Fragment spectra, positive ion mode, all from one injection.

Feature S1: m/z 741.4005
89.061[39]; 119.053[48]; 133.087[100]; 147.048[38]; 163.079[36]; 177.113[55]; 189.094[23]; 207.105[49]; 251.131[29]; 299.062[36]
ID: No formula scored well. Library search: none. It comes off at 6.9 min.

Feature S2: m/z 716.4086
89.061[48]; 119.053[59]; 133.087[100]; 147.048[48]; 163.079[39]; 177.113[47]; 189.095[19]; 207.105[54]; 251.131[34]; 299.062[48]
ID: No formula scored well. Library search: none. It comes off at 7.0 min.

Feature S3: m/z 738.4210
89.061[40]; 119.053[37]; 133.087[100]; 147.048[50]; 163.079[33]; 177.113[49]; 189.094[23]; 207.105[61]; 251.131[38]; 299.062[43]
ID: No formula scored well. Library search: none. It comes off at 6.9 min.

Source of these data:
Species: Homo sapiens
Mass spectrometer: maXis
This injection: extract: methanol 100%; side: Left; method: reverse phase C18, ESI positive, maXis Impact HD; clinical group: transplant recipients, chronic illness; treatment: immunosuppressant therapy after organ transplant; time: lab visit; material: hand skin swab
Data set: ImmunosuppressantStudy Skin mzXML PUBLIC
